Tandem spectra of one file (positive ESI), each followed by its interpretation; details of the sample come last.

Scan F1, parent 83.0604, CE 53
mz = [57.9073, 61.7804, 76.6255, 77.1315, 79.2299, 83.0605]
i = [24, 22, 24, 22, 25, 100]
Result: Composition C4H7N2+; not identified further. This scan alone may not settle the call. tR 1403 s.

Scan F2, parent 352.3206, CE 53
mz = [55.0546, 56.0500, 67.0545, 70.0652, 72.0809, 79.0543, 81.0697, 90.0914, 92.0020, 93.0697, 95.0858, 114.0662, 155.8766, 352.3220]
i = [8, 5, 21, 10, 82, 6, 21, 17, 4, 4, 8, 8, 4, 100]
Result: Tentatively 2-(dimethylamino)ethyl (9Z,12Z)-octadeca-9,12-dienoate, CCCCCC=CCC=CCCCCCCCC(=O)OCCN(C)C or a related isomer (C22H41NO2, [M+H]+). Likely class: Fatty Acyls. tR 1403 s.
Peak assignments: m/z 55.0546 C4H7+ | m/z 56.0500 C3H6N+ | m/z 67.0545 C5H7+ | m/z 70.0652 C4H8N+ | m/z 72.0809 C4H10N+ | m/z 79.0543 C6H7+ | m/z 81.0697 C6H9+ | m/z 90.0914 C4H12NO+ | m/z 93.0697 C7H9+ | m/z 95.0858 C7H11+ | m/z 352.3220 C22H42NO2+ (precursor)
Structure candidates for C22H41NO2 [M+H]+, most likely first: 0.56 2-(dimethylamino)ethyl (9Z,12Z)-octadeca-9,12-dienoate, CCCCCC=CCC=CCCCCCCCC(=O)OCCN(C)C | 0.05 N-(1-hydroxybutan-2-yl)octadeca-9,12-dienamide, CCCCCC=CCC=CCCCCCCCC(=O)NC(CC)CO | 0.39 not listed

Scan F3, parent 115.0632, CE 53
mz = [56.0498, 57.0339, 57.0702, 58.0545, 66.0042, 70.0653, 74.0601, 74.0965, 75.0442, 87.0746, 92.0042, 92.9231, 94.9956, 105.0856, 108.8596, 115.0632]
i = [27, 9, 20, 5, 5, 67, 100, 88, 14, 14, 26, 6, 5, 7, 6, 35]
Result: Small ions: 75.0442 C3H7O2+, 74.0601 C3H8NO+, 70.0653 C4H8N+, 57.0702 C4H9+, 57.0339 C3H5O+, 56.0498 C3H6N+. Possible markers: 70.0653 (proline immonium). The spectrum may be mixed. tR 1400 s.

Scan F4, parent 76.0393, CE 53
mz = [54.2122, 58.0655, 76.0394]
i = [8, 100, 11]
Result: Composition C2H6NO2+; not identified further. This scan alone may not settle the call. Much of the strong signal is not assigned to this ion. tR 1403 s.

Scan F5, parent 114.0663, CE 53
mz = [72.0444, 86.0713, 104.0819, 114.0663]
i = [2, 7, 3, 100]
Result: Likely Creatinine, CN1CC(=O)NC1=N (C4H7N3O, [M+H]+). tR 1409 s.
Peak assignments: m/z 72.0444 C3H6NO+ loss of CH2N2 | m/z 86.0713 C3H8N3+ loss of CO | m/z 114.0663 C4H8N3O+ (precursor)
Structure candidates, most likely first: 0.71 Creatinine, CN1CC(=O)NC1=N as [M+H]+ | 0.05 Creatine, CN(CC(=O)O)C(=N)N as [M+H-H2O]+ | 0.24 not listed

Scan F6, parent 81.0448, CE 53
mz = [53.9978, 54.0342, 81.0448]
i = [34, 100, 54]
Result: Likely formula C4H4N2 ([M+H]+, ion C4H5N2+). tR 1400 s.
Peak assignments: m/z 54.0342 C3H4N+ loss of HCN | m/z 81.0448 C4H5N2+ (precursor)
Structure candidates for C4H4N2 [M+H]+, most likely first: 0.29 Pyrimidine, c1cncnc1 | 0.07 Pyridazine, c1ccnnc1 | 0.07 Pyrazine, c1cnccn1 | 0.57 not listed

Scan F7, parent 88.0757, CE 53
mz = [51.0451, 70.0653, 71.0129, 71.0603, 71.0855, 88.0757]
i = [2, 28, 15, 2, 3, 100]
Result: Likely formula C4H9NO ([M+H]+, ion C4H10NO+). This scan alone may not settle the call. tR 1397 s.
Peak assignments: m/z 70.0653 C4H8N+ loss of H2O | m/z 88.0757 C4H10NO+ (precursor)
Structure candidates for C4H9NO [M+H]+, most likely first: 0.24 2-(1-Aziridinyl)ethanol, OCCN1CC1 | 0.03 (1-methylaziridin-2-yl)methanol, CN1CC1CO | 0.03 1-(methylamino)prop-2-en-1-ol, C=CC(O)NC | 0.70 not listed

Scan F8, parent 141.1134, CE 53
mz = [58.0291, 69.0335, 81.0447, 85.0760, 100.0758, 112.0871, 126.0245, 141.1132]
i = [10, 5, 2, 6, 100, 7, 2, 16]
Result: Composition C6H13N4+; not identified further. tR 1406 s.

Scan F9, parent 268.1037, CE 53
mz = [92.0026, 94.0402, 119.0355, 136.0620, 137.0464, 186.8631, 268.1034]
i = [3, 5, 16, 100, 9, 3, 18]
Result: Likely Adenosine, Nc1ncnc2c1ncn2C1OC(CO)C(O)C1O (C10H13N5O4, [M+H]+). Likely class: Purine nucleosides. tR 1406 s.
Peak assignments: m/z 94.0402 C4H4N3+ loss of C6H10N2O4 | m/z 119.0355 C5H3N4+ loss of C5H11NO4 | m/z 136.0620 C5H6N5+ protonated adenine | m/z 137.0464 C5H5N4O+ loss of C5H9NO3 | m/z 268.1034 C10H14N5O4+ (precursor)
Structure candidates for C10H13N5O4 [M+H]+, most likely first: 0.84 Adenosine, Nc1ncnc2c1ncn2C1OC(CO)C(O)C1O | 0.16 not listed

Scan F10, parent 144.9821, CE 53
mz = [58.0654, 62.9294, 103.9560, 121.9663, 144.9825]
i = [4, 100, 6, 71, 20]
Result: Reads as inorganic or metal-containing ion. tR 1400 s.

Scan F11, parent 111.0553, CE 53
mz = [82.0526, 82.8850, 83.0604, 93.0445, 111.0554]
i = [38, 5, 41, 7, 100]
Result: Tentatively Imidazole-4-acetaldehyde, O=CCc1c[nH]cn1 or a related isomer (C5H6N2O, [M+H]+). Likely class: Azoles. tR 1397 s.
Peak assignments: m/z 83.0604 C4H7N2+ loss of CO | m/z 93.0445 C5H5N2+ loss of H2O | m/z 111.0554 C5H7N2O+ (precursor)
Structure candidates for C5H6N2O [M+H]+, most likely first: 0.46 Imidazole-4-acetaldehyde, O=CCc1c[nH]cn1 | 0.54 not listed

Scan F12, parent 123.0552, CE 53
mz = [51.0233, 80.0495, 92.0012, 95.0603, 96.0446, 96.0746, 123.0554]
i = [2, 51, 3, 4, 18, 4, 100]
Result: Likely Nicotinamide, NC(=O)c1cccnc1 (C6H6N2O, [M+H]+). Likely class: Pyridines and derivatives. tR 1397 s.
Peak assignments: m/z 51.0233 C4H3+ loss of C2H4N2O | m/z 80.0495 C5H6N+ loss of HNCO | m/z 95.0603 C5H7N2+ loss of CO | m/z 96.0446 C5H6NO+ loss of HCN | m/z 123.0554 C6H7N2O+ (precursor)
Structure candidates for C6H6N2O [M+H]+, most likely first: 0.89 Nicotinamide, NC(=O)c1cccnc1 | 0.04 Isonicotinamide, NC(=O)c1ccncc1 | 0.07 not listed

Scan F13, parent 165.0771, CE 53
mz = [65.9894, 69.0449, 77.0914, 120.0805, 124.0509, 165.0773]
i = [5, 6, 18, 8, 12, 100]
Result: Composition C7H9N4O+; not identified further. This scan alone may not settle the call. tR 1407 s.

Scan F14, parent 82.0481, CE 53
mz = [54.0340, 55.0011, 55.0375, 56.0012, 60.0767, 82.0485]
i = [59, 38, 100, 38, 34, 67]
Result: Composition C4H5N2+; not identified further. What was isolated is the M+1 isotope of that ion. tR 1400 s.

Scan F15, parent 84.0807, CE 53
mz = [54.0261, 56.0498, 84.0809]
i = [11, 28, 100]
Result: Likely formula C5H9N ([M+H]+, ion C5H10N+). This scan alone may not settle the call. The spectrum may be mixed. tR 1407 s.
Peak assignments: m/z 56.0498 C3H6N+ loss of C2H4 | m/z 84.0809 C5H10N+ (precursor)
Structure candidates for C5H9N [M+H]+, most likely first: 0.24 1,2,3,6-Tetrahydropyridine, C1=CCNCC1 | 0.05 1-ethylcycloprop-2-en-1-amine, CCC1(N)C=C1 | 0.71 not listed

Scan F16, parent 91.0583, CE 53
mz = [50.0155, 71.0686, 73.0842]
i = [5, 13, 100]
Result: Composition C3H8NO2+; not identified further. What was isolated is the M+1 isotope of that ion. The spectrum may be mixed. tR 1410 s.

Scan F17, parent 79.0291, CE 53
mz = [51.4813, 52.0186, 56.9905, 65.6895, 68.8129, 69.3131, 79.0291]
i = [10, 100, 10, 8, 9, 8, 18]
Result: Likely formula C4H2N2 ([M+H]+, ion C4H3N2+). This scan alone may not settle the call. tR 1407 s.
Peak assignments: m/z 52.0186 C3H2N+ loss of HCN | m/z 79.0291 C4H3N2+ (precursor)
Structure candidates for C4H2N2 [M+H]+, most likely first: 0.33 fumaronitrile, N#CC=CC#N | 0.67 not listed

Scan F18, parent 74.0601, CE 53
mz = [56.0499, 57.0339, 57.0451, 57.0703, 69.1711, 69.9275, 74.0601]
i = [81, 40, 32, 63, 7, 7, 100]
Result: Likely formula C3H7NO ([M+H]+, ion C3H8NO+). This scan alone may not settle the call. The spectrum may be mixed. tR 1406 s.
Peak assignments: m/z 56.0499 C3H6N+ loss of H2O | m/z 57.0339 C3H5O+ loss of NH3 | m/z 74.0601 C3H8NO+ (precursor)
Structure candidates for C3H7NO [M+H]+, most likely first: 0.46 Aminoacetone, CC(=O)CN | 0.54 not listed

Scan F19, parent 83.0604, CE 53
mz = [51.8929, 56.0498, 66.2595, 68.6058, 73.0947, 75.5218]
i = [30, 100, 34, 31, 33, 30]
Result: Composition C4H7N2+; not identified further. This scan alone may not settle the call. Much of the strong signal is not assigned to this ion. tR 1403 s.

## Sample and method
Source: Mus musculus
Instrument: Thermo Q Exactive Orbitrap
Study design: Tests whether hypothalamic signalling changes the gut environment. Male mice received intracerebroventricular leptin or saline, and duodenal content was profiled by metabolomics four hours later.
Run details: material: duodenum intestinal content; time: 4 h after injection; treatment: vehicle (saline); chromatography: HILIC; Merck SeQuant ZIC-HILIC (150 x 2.1 mm, 5 µm); sample source: Intestinal content
Project: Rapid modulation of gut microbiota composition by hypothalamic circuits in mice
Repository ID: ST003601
